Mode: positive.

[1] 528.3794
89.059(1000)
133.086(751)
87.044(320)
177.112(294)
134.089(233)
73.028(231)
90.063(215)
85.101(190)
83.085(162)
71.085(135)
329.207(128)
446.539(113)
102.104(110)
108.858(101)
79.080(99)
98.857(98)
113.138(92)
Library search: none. Formula: undetermined. Fragments with one fitting formula: 133.086 C6H13O3+, 89.059 C4H9O2+, 87.044 C4H7O2+, 85.101 C6H13+, 83.085 C6H11+, 73.028 C3H5O2+, 71.085 C5H11+. tR 2.9 min. Energy setting: 35.

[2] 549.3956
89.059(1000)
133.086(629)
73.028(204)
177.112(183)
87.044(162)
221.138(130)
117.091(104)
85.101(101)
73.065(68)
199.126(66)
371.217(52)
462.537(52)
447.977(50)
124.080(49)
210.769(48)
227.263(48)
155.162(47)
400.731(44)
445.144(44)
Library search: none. Formula: undetermined. Fragments with one fitting formula: 133.086 C6H13O3+, 117.091 C6H13O2+, 89.059 C4H9O2+, 87.044 C4H7O2+, 85.101 C6H13+, 73.065 C4H9O+, 73.028 C3H5O2+. The spectrum may be mixed. tR 2.9 min. Energy setting: 35.

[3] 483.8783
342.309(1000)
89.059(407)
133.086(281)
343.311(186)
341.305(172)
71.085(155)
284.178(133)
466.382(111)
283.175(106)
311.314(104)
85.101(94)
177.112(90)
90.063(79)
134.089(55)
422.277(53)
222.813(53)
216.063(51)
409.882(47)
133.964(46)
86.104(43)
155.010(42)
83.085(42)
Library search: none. Formula: undetermined. Fragments with one fitting formula: 133.086 C6H13O3+, 89.059 C4H9O2+, 85.101 C6H13+, 71.085 C5H11+. The spectrum may be mixed. tR 2.9 min. Energy setting: 35.

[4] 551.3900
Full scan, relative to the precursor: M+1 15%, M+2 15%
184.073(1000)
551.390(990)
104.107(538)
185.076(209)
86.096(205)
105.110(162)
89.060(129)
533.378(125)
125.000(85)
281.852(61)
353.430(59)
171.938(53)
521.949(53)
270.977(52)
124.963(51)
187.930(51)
Probably LPC 20:1, C28H56NO7P, as [M+H]+. The selected precursor is its M+1 isotope peak. tR 2.9 min. Energy setting: 35.

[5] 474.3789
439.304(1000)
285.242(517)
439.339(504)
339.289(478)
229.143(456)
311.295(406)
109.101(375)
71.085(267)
Ion formula probably C26H52NO6+. tR 2.9 min. Energy setting: 35.
Assigned peaks: 439.339 C26H47O5+ loss of H2O + NH3; 339.289 C21H39O3+; 311.295 C20H39O2+; 285.242 C17H33O3+; 229.143 C12H21O4+; 109.101 C8H13+; 71.085 C5H11+

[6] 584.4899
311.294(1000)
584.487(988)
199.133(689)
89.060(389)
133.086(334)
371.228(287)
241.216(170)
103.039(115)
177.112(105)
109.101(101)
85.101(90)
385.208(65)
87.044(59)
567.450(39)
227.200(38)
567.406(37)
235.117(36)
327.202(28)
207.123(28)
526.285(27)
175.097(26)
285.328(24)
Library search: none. Formula: undetermined. Fragments with one fitting formula: 133.086 C6H13O3+, 109.101 C8H13+, 103.039 C4H7O3+, 89.060 C4H9O2+, 87.044 C4H7O2+, 85.101 C6H13+. The spectrum may be mixed. tR 2.9 min. Energy setting: 35.

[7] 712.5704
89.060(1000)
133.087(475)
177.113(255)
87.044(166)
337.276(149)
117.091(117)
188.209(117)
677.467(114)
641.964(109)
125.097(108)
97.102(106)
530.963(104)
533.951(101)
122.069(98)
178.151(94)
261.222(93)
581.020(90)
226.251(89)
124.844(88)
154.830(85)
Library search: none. Formula: undetermined. Fragments with one fitting formula: 89.060 C4H9O2+, 87.044 C4H7O2+. The spectrum may be mixed. tR 2.9 min. Energy setting: 35.

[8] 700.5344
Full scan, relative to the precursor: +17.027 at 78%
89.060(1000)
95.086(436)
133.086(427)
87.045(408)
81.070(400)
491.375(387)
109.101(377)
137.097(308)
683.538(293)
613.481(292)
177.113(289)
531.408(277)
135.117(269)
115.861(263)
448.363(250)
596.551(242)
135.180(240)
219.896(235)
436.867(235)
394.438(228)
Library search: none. Formula: undetermined. Fragments with one fitting formula: 135.117 C10H15+, 133.086 C6H13O3+, 109.101 C8H13+, 95.086 C7H11+, 89.060 C4H9O2+, 81.070 C6H9+. tR 2.9 min. Energy setting: 35.

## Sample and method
Organism: Homo sapiens
MS platform: Obitrap ID-X Tribrid
Time: 2-10 days (fresh, pre-placement)
Method: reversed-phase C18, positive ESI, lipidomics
Decomposition stage: Fresh
Clinical group: deceased body donor
Material: tibial bone
Project: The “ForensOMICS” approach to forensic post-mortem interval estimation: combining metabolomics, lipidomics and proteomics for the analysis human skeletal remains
